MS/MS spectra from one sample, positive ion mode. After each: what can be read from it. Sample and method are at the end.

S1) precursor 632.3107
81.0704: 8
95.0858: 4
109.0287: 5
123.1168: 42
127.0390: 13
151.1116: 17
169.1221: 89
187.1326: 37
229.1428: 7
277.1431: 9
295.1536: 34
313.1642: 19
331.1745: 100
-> Candidate ion formulas, none certain: C26H50NO16+ (score 0.65, explains 94%). Assuming C26H50NO16+: fragment formulas: 331.1745 C16H27O7+, 313.1642 C16H25O6+, 295.1536 C16H23O5+, 277.1431 C16H21O4+, 229.1428 C12H21O4+, 187.1326 C10H19O3+, 169.1221 C10H17O2+, 151.1116 C10H15O+, 127.0390 C6H7O3+, 123.1168 C9H15+, 109.0287 C6H5O2+, 95.0858 C7H11+, 81.0704 C6H9+. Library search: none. It comes off at 4.0 min.

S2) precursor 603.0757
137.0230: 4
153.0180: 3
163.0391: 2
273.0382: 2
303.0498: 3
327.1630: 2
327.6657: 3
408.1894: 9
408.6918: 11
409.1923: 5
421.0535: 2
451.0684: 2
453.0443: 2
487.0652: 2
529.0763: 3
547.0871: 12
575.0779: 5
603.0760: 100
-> Tentative composition C30H19O14+. It comes off at 4.0 min.

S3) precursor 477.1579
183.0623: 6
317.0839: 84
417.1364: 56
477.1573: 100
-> Tentative composition C18H30NaO13+. Another ion of the same compound would help confirm this. It comes off at 3.7 min.
Peak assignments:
183.0623 = C7H12NaO4+
317.0839 = C11H18NaO9+ (loss of C7H12O4)
417.1364 = C16H26NaO11+ (loss of C2H4O2)
477.1573 = C18H30NaO13+ precursor

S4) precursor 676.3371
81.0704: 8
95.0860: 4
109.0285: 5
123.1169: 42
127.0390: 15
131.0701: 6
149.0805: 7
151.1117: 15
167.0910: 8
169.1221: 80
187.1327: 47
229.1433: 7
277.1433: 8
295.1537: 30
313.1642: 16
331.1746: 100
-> Candidate ion formulas, none certain: C28H54NO17+ (score 0.89, explains 100%). Assuming C28H54NO17+: fragments: 331.1746 C16H27O7+, 313.1642 C16H25O6+, 295.1537 C16H23O5+, 277.1433 C16H21O4+, 229.1433 C12H21O4+, 187.1327 C10H19O3+, 169.1221 C10H17O2+, 167.0910 C6H15O5+, 151.1117 C10H15O+, 149.0805 C6H13O4+, 131.0701 C6H11O3+, 127.0390 C6H7O3+, 123.1169 C9H15+, 109.0285 C6H5O2+, 95.0860 C7H11+, 81.0704 C6H9+. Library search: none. It comes off at 4.0 min.

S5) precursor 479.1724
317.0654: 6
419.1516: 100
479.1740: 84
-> Mass differences fit C2H4O2 to 419.1516. Candidate ion formulas, none certain: C24H31O8S+ (score 0.40, explains 76%). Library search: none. It comes off at 3.6 min.

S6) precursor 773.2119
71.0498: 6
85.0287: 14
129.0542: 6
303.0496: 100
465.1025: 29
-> Likely formula C33H40O21 ([M+H]+, ion C33H41O21+). It comes off at 3.5 min.
Ranked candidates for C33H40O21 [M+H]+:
CC1OC(OC2C(Oc3c(-c4ccc(O)c(O)c4)oc4cc(OC5OC(CO)C(O)C(O)C5O)cc(O)c4c3=O)OC(CO)C(O)C2O)C(O)C(O)C1O, p=0.08
CC1OC(OCC2OC(Oc3c(-c4ccc(O)cc4)oc4cc(O)c(OC5OC(CO)C(O)C(O)C5O)c(O)c4c3=O)C(O)C(O)C2O)C(O)C(O)C1O, p=0.04
CC1OC(OCC2OC(Oc3cc(O)c4c(=O)c(OC5OC(CO)C(O)C(O)C5O)c(-c5ccc(O)c(O)c5)oc4c3)C(O)C(O)C2O)C(O)C(O)C1O, p=0.03
something else, p=0.85
Peak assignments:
71.0498 = C4H7O+
85.0287 = C4H5O2+
129.0542 = C6H9O3+
303.0496 = C15H11O7+
465.1025 = C21H21O12+

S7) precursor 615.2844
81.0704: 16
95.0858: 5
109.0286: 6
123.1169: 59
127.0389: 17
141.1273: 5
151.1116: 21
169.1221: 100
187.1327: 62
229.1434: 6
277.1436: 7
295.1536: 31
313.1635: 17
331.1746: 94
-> Candidate ion formulas, none certain: C26H47O16+ (score 0.86, explains 95%). Top candidate: [M+H]+ of C26H46O16. Assuming C26H47O16+: fragment formulas: 331.1746 C16H27O7+, 295.1536 C16H23O5+, 277.1436 C16H21O4+, 229.1434 C12H21O4+, 187.1327 C10H19O3+, 169.1221 C10H17O2+, 151.1116 C10H15O+, 141.1273 C9H17O+, 127.0389 C6H7O3+, 123.1169 C9H15+, 109.0286 C6H5O2+, 95.0858 C7H11+, 81.0704 C6H9+. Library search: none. It comes off at 4.0 min.

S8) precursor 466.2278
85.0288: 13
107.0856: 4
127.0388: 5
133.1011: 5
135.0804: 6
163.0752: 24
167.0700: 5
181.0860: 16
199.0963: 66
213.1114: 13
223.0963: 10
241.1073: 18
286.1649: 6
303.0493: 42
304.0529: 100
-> Fragments with one fitting formula: 135.0804 C9H11O+, 127.0388 C6H7O3+, 85.0288 C4H5O2+. Formula: undetermined. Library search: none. It comes off at 3.8 min.

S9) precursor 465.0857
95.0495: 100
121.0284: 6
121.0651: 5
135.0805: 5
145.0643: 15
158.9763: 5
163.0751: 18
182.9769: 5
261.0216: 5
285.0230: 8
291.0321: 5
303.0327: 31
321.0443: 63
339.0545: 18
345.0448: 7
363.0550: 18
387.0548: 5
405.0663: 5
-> Fragments with one fitting formula: 135.0805 C9H11O+, 95.0495 C6H7O+. Formula: undetermined. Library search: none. It comes off at 3.1 min.

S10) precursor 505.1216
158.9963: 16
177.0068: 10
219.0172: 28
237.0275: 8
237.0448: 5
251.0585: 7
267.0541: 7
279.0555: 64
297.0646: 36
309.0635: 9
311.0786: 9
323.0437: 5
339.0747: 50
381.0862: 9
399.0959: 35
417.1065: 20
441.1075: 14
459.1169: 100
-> Mass differences fit CH2O2 to 459.1169, CH2O2 + H2O to 441.1075. Formula: undetermined. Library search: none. It comes off at 3.1 min.

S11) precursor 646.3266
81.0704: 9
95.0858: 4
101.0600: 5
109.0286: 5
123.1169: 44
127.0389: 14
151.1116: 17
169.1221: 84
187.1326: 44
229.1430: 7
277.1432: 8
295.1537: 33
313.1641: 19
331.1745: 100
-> Likely formula C27H48O16 ([M+NH4]+, ion C27H52NO16+). A better scan would help confirm this. It comes off at 4.1 min.
Peak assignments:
81.0704 = C6H9+
95.0858 = C7H11+
101.0600 = C5H9O2+
109.0286 = C6H5O2+
123.1169 = C9H15+
127.0389 = C6H7O3+
151.1116 = C10H15O+
169.1221 = C10H17O2+
187.1326 = C10H19O3+
229.1430 = C12H21O4+
277.1432 = C16H21O4+
295.1537 = C16H23O5+
313.1641 = C16H25O6+
331.1745 = C16H27O7+

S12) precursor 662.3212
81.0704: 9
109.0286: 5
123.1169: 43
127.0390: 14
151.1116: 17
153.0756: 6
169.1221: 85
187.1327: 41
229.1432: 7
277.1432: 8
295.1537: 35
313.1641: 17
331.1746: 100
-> Likely formula C27H48O17 ([M+NH4]+, ion C27H52NO17+). It comes off at 3.9 min.
Peak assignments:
81.0704 = C6H9+
109.0286 = C6H5O2+
123.1169 = C9H15+
127.0390 = C6H7O3+
151.1116 = C10H15O+
153.0756 = C5H13O5+
169.1221 = C10H17O2+
187.1327 = C10H19O3+
229.1432 = C12H21O4+
277.1432 = C16H21O4+
295.1537 = C16H23O5+
313.1641 = C16H25O6+
331.1746 = C16H27O7+

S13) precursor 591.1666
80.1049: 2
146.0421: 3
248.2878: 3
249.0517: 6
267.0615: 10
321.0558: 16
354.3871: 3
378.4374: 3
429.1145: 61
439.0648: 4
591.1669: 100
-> Tentatively O=C(OCc1ccccc1)c1c(OC2OC(CO)C(O)C(O)C2O)cccc1OC1OC(CO)C(O)C(O)C1O or a related isomer (C26H32O14, [M+Na]+). Likely class: Organooxygen compounds. It comes off at 3.6 min.
Ranked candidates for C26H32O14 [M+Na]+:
O=C(OCc1ccccc1)c1c(OC2OC(CO)C(O)C(O)C2O)cccc1OC1OC(CO)C(O)C(O)C1O, p=0.23
O=C(OCc1ccccc1)c1cccc(OC2OC(CO)C(O)C(O)C2O)c1OC1OC(CO)C(O)C(O)C1O, p=0.11
something else, p=0.66
Peak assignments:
249.0517 = C14H10NaO3+
429.1145 = C20H22NaO9+ (loss of C6H10O5)
591.1669 = C26H32NaO14+ precursor

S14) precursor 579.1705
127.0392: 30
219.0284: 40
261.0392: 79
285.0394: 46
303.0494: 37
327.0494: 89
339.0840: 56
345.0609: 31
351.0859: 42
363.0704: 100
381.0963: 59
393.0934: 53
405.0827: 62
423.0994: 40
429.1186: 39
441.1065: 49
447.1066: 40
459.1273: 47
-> Tentative composition C27H31O14+. It comes off at 3.7 min.
Peak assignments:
127.0392 = C6H7O3+
219.0284 = C11H7O5+
261.0392 = C13H9O6+
285.0394 = C15H9O6+
303.0494 = C15H11O7+
327.0494 = C17H11O7+
345.0609 = C17H13O8+
351.0859 = C20H15O6+
363.0704 = C17H15O9+
381.0963 = C21H17O7+ (loss of C6H14O7)
405.0827 = C19H17O10+ (loss of C8H14O4)
429.1186 = C22H21O9+ (loss of C5H10O5)
447.1066 = C25H19O8+ (loss of C2H12O6)

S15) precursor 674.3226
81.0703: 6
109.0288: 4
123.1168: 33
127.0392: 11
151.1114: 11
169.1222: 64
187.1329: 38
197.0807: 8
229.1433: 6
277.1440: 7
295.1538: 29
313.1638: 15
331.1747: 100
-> Candidate ion formulas, none certain: C28H52NO17+ (score 0.58, explains 96%); C39H49NO7P+ (score 0.11, explains 98%). Top candidate: [M+NH4]+ of C28H48O17. Assuming C28H52NO17+: assigned ions: 331.1747 C16H27O7+, 313.1638 C16H25O6+, 295.1538 C16H23O5+, 277.1440 C16H21O4+, 229.1433 C12H21O4+, 197.0807 C10H13O4+, 187.1329 C10H19O3+, 169.1222 C10H17O2+, 151.1114 C10H15O+, 127.0392 C6H7O3+, 123.1168 C9H15+, 109.0288 C6H5O2+, 81.0703 C6H9+. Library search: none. It comes off at 4.0 min.

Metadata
Source: Viburnum dentatum
MS platform: Orbitrap Fusion
Sample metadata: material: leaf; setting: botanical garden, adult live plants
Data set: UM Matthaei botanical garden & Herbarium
Keywords: Plant peptides
